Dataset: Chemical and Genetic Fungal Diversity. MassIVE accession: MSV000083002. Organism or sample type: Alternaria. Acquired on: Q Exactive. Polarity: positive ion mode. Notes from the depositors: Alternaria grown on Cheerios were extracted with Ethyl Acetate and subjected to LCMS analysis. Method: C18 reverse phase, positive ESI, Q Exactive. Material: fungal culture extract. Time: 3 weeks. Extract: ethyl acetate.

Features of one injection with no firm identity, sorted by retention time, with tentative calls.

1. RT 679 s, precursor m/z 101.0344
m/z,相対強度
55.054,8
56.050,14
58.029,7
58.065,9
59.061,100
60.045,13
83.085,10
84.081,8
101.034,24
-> C3H5N2O2+; most likely C3H4N2O2 as [M+H]+. No structure assigned. Some main peaks are unassigned, so the spectrum may be mixed.

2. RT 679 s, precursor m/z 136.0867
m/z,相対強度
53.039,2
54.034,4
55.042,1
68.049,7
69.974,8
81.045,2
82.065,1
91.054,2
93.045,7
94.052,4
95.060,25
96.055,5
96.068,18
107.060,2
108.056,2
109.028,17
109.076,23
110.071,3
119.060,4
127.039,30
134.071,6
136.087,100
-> Composition C7H10N3+; not identified further.
Fragment ions: 53.039 = C4H5+ | 54.034 = C3H4N+ | 68.049 = C4H6N+ | 81.045 = C4H5N2+ | 82.065 = C5H8N+ | 93.045 = C5H5N2+ | 94.052 = C5H6N2+• | 95.060 = C5H7N2+ | 96.055 = C4H6N3+ | 107.060 = C6H7N2+ | 108.056 = C5H6N3+ | 109.076 = C6H9N2+ | 110.071 = C5H8N3+ | 119.060 = C7H7N2+ | 136.087 = C7H10N3+ precursor

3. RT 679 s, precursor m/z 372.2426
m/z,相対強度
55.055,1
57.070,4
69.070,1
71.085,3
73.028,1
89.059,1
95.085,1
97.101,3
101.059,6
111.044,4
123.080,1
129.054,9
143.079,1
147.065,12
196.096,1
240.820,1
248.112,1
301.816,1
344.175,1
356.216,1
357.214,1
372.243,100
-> Small ions: 147.065 C6H11O4+, 129.054 C6H9O3+, 111.044 C6H7O2+, 101.059 C5H9O2+, 97.101 C7H13+, 95.085 C7H11+, 89.059 C4H9O2+, 73.028 C3H5O2+, 71.085 C5H11+, 69.070 C5H9+, 57.070 C4H9+, 55.055 C4H7+. No confident formula. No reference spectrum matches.

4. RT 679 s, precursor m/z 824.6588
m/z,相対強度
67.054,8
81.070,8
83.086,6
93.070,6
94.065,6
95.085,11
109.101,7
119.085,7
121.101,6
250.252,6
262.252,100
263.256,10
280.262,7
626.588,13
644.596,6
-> A weak lead: HexCer 42:3;O3, C48H89NO9, [M+H]+.
Fragment ions: 67.054 = C5H7+ | 81.070 = C6H9+ | 83.086 = C6H11+ | 93.070 = C7H9+ | 94.065 = C6H8N+ | 95.085 = C7H11+ | 109.101 = C8H13+ | 119.085 = C9H11+ | 250.252 = C17H32N+ | 262.252 = C18H32N+ | 280.262 = C18H34NO+ | 626.588 = C42H76NO2+ | 644.596 = C42H78NO3+

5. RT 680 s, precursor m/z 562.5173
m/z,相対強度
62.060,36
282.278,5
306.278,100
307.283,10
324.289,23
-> C36H68NO3+; most likely C36H67NO3 as [M+H]+. No structure assigned. Class: Fatty Acyls.
Fragment ions: 62.060 = C2H8NO+ | 282.278 = C18H36NO+ | 306.278 = C20H36NO+ | 324.289 = C20H38NO2+
Ranked candidates for C36H67NO3 [M+H]+: CCCCCC=CCC=CCCCCCCCC(=O)NCCOC(=O)CCCCCCCCCCCCCCC (in silico): 0.15 | N-hexadecanoyl-N-(2-hydroxyethyl)octadeca-9,12-dienamide, CCCCCC=CCC=CCCCCCCCC(=O)N(CCO)C(=O)CCCCCCCCCCCCCCC: 0.07 | 2-(hexadecanoylamino)ethyl (9Z,12Z)-octadeca-9,12-dienoate, CCCCCC=CCC=CCCCCCCCC(=O)OCCNC(=O)CCCCCCCCCCCCCCC: 0.06 | something else: 0.72

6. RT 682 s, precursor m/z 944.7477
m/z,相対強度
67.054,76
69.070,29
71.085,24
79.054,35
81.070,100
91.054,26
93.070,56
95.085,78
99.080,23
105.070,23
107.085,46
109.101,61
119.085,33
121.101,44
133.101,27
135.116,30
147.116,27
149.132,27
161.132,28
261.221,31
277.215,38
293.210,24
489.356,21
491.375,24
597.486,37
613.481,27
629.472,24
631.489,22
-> Small ions: 161.132 C12H17+, 149.132 C11H17+, 147.116 C11H15+, 135.116 C10H15+, 133.101 C10H13+, 119.085 C9H11+, 109.101 C8H13+, 107.085 C8H11+, 105.070 C8H9+, 99.080 C6H11O+, 95.085 C7H11+, 93.070 C7H9+, 91.054 C7H7+, 81.070 C6H9+, 79.054 C6H7+, 71.085 C5H11+, 69.070 C5H9+, 67.054 C5H7+. Possible markers: 91.054 (benzyl or tropylium). No confident formula. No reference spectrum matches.

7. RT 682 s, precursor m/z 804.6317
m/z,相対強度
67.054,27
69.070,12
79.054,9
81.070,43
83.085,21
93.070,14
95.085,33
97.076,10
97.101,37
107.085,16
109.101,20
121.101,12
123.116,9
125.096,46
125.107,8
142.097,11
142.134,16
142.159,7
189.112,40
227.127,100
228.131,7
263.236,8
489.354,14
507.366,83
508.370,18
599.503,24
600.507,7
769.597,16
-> Best ion formula, uncertain: C48H86NO8+.
Fragment ions: 67.054 = C5H7+ | 69.070 = C5H9+ | 79.054 = C6H7+ | 81.070 = C6H9+ | 83.085 = C6H11+ | 93.070 = C7H9+ | 95.085 = C7H11+ | 97.101 = C7H13+ | 107.085 = C8H11+ | 109.101 = C8H13+ | 123.116 = C9H15+ | 125.096 = C8H13O+ | 189.112 = C9H17O4+ | 227.127 = C12H19O4+ | 263.236 = C18H31O+ | 507.366 = C30H51O6+ | 599.503 = C39H67O4+ | 769.597 = C48H81O7+

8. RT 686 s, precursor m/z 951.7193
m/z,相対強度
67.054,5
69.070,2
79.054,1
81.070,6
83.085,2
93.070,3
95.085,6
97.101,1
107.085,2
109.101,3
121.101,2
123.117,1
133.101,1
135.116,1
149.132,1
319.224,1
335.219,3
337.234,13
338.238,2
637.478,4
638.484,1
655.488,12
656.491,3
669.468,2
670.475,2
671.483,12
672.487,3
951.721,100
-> Small ions: 149.132 C11H17+, 135.116 C10H15+, 133.101 C10H13+, 123.117 C9H15+, 109.101 C8H13+, 107.085 C8H11+, 97.101 C7H13+, 95.085 C7H11+, 93.070 C7H9+, 83.085 C6H11+, 81.070 C6H9+, 79.054 C6H7+, 69.070 C5H9+, 67.054 C5H7+. No confident formula. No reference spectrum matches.

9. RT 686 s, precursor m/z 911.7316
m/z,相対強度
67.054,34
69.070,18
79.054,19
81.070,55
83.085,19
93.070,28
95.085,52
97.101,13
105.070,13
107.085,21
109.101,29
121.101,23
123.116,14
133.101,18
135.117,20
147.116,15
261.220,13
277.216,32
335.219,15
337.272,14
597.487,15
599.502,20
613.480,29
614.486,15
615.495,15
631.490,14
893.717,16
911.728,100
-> Best ion formula, uncertain: C55H100NaO8+.
Fragment ions: 67.054 = C5H7+ | 69.070 = C5H9+ | 79.054 = C6H7+ | 81.070 = C6H9+ | 83.085 = C6H11+ | 93.070 = C7H9+ | 95.085 = C7H11+ | 97.101 = C7H13+ | 105.070 = C8H9+ | 107.085 = C8H11+ | 109.101 = C8H13+ | 123.116 = C9H15+ | 133.101 = C10H13+ | 135.117 = C10H15+ | 147.116 = C11H15+ | 277.216 = C18H29O2+ | 335.219 = C18H32NaO4+ | 337.272 = C19H38NaO3+ | 597.487 = C39H65O4+ | 893.717 = C55H98NaO7+ | 911.728 = C55H100NaO8+ precursor

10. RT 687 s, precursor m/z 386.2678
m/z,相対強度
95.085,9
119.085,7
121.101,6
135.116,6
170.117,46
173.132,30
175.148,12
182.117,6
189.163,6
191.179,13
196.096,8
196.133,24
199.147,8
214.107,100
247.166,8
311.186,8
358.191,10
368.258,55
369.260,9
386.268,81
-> C24H36NO3+; most likely C24H35NO3 as [M+H]+. No structure assigned.
Fragment ions: 95.085 = C7H11+ | 119.085 = C9H11+ | 135.116 = C10H15+ | 170.117 = C9H16NO2+ | 173.132 = C13H17+ | 175.148 = C13H19+ | 182.117 = C10H16NO2+ | 189.163 = C14H21+ | 191.179 = C14H23+ | 196.096 = C10H14NO3+ | 196.133 = C11H18NO2+ | 199.147 = C15H19+ | 368.258 = C24H34NO2+ | 386.268 = C24H36NO3+ precursor

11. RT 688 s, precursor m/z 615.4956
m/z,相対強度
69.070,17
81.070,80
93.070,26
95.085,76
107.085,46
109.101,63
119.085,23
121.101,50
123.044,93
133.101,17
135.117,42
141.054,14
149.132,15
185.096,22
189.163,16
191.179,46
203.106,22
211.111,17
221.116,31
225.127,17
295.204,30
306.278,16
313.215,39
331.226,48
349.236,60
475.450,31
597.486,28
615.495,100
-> C39H67O5+; most likely C39H66O5 as [M+H]+. No structure assigned. A better scan would help confirm this.
Fragment ions: 69.070 = C5H9+ | 81.070 = C6H9+ | 93.070 = C7H9+ | 95.085 = C7H11+ | 107.085 = C8H11+ | 109.101 = C8H13+ | 119.085 = C9H11+ | 123.044 = C7H7O2+ | 133.101 = C10H13+ | 135.117 = C10H15+ | 141.054 = C7H9O3+ | 149.132 = C11H17+ | 185.096 = C13H13O+ | 189.163 = C14H21+ | 191.179 = C14H23+ | 203.106 = C13H15O2+ | 211.111 = C15H15O+ | 221.116 = C13H17O3+ | 225.127 = C16H17O+ | 295.204 = C21H27O+ | 313.215 = C21H29O2+ | 331.226 = C21H31O3+ | 349.236 = C21H33O4+ | 475.450 = C32H59O2+ | 597.486 = C39H65O4+ | 615.495 = C39H67O5+ precursor

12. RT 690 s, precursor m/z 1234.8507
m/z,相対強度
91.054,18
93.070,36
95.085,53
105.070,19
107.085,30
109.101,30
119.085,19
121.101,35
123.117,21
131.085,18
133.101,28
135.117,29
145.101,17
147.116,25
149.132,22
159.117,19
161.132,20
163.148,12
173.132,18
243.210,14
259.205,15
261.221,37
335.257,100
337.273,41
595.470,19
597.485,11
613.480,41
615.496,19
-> Best ion formula, uncertain: C64H125NNaO17S+. This ion alone may not settle the call.
Fragment ions: 91.054 = C7H7+ | 93.070 = C7H9+ | 95.085 = C7H11+ | 105.070 = C8H9+ | 107.085 = C8H11+ | 109.101 = C8H13+ | 119.085 = C9H11+ | 123.117 = C9H15+ | 131.085 = C10H11+ | 133.101 = C10H13+ | 135.117 = C10H15+ | 145.101 = C11H13+ | 147.116 = C11H15+ | 149.132 = C11H17+ | 159.117 = C12H15+ | 161.132 = C12H17+ | 163.148 = C12H19+ | 173.132 = C13H17+ | 243.210 = C18H27+ | 259.205 = C18H27O+ | 261.221 = C18H29O+ | 335.257 = C21H35O3+ | 337.273 = C21H37O3+

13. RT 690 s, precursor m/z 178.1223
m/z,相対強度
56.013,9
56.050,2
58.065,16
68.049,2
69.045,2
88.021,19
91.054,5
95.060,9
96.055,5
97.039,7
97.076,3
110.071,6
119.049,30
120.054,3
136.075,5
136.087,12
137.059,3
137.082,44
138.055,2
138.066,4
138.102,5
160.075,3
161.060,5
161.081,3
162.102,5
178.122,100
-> C11H16NO+; most likely C11H16NO as [M]+. No structure assigned.

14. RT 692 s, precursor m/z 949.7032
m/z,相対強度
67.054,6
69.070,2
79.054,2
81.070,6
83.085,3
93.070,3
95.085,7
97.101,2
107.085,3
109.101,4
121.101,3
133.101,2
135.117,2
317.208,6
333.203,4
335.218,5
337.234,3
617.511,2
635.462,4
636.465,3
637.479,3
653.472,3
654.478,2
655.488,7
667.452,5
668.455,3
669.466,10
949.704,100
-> Small ions: 135.117 C10H15+, 133.101 C10H13+, 109.101 C8H13+, 107.085 C8H11+, 97.101 C7H13+, 95.085 C7H11+, 93.070 C7H9+, 83.085 C6H11+, 81.070 C6H9+, 79.054 C6H7+, 69.070 C5H9+, 67.054 C5H7+. No confident formula. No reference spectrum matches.

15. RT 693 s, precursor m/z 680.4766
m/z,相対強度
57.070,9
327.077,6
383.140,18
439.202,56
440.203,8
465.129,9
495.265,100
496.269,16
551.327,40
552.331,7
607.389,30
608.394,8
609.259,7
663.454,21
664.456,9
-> [M+NH4]+ of C42H63O4P, probably Tris(2,4-di-tert-butylphenyl)phosphate, CC(C)(C)c1ccc(OP(=O)(Oc2ccc(C(C)(C)C)cc2C(C)(C)C)Oc2ccc(C(C)(C)C)cc2C(C)(C)C)c(C(C)(C)C)c1.
Fragment ions: 57.070 = C4H9+ (*C(C)(C)C) | 327.077 = C18H16O4P+ | 383.140 = C22H24O4P+ | 439.202 = C26H32O4P+ | 495.265 = C30H40O4P+ | 551.327 = C34H48O4P+ | 607.389 = C38H56O4P+ | 663.454 = C42H64O4P+
Ranked candidates for C42H63O4P [M+NH4]+: Tris(2,4-di-tert-butylphenyl)phosphate, CC(C)(C)c1ccc(OP(=O)(Oc2ccc(C(C)(C)C)cc2C(C)(C)C)Oc2ccc(C(C)(C)C)cc2C(C)(C)C)c(C(C)(C)C)c1: 0.86 | something else: 0.14

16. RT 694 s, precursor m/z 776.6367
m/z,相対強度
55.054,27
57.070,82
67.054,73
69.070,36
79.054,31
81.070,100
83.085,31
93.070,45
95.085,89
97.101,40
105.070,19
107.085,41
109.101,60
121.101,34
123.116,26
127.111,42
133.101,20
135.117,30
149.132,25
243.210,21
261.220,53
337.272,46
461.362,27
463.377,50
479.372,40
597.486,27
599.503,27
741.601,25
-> Mass differences fit H2O + NH3 to 741.601. Small ions: 149.132 C11H17+, 135.117 C10H15+, 133.101 C10H13+, 127.111 C8H15O+, 123.116 C9H15+, 109.101 C8H13+, 107.085 C8H11+, 105.070 C8H9+, 97.101 C7H13+, 95.085 C7H11+, 93.070 C7H9+, 83.085 C6H11+, 81.070 C6H9+, 79.054 C6H7+, 69.070 C5H9+, 67.054 C5H7+, 57.070 C4H9+, 55.054 C4H7+. No confident formula. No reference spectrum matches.

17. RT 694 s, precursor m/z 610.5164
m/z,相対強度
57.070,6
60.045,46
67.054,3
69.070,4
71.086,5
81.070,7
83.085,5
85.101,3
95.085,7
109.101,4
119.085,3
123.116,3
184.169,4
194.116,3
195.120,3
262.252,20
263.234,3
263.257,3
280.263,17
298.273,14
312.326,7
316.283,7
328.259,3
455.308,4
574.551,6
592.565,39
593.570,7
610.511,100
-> Small ions: 123.116 C9H15+, 119.085 C9H11+, 109.101 C8H13+, 95.085 C7H11+, 85.101 C6H13+, 83.085 C6H11+, 81.070 C6H9+, 71.086 C5H11+, 69.070 C5H9+, 67.054 C5H7+, 60.045 C2H6NO+, 57.070 C4H9+. No confident formula. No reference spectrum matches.

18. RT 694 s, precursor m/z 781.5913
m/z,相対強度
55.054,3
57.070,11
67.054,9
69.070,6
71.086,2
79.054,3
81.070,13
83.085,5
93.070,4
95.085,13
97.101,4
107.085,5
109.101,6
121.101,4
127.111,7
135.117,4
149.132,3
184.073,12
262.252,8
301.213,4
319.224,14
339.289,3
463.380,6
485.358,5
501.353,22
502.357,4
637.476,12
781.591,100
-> Small ions: 149.132 C11H17+, 135.117 C10H15+, 127.111 C8H15O+, 109.101 C8H13+, 107.085 C8H11+, 97.101 C7H13+, 95.085 C7H11+, 93.070 C7H9+, 83.085 C6H11+, 81.070 C6H9+, 79.054 C6H7+, 71.086 C5H11+, 69.070 C5H9+, 67.054 C5H7+, 57.070 C4H9+, 55.054 C4H7+. No confident formula. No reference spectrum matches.

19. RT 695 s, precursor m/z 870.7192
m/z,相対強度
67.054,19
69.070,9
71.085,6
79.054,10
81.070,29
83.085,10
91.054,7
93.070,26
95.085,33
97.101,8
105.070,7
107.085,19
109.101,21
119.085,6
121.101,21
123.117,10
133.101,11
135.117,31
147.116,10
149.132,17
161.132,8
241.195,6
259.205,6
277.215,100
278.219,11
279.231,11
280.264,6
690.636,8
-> Small ions: 161.132 C12H17+, 149.132 C11H17+, 147.116 C11H15+, 135.117 C10H15+, 133.101 C10H13+, 123.117 C9H15+, 119.085 C9H11+, 109.101 C8H13+, 107.085 C8H11+, 105.070 C8H9+, 97.101 C7H13+, 95.085 C7H11+, 93.070 C7H9+, 91.054 C7H7+, 83.085 C6H11+, 81.070 C6H9+, 79.054 C6H7+, 71.085 C5H11+, 69.070 C5H9+, 67.054 C5H7+. No confident formula. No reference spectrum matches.
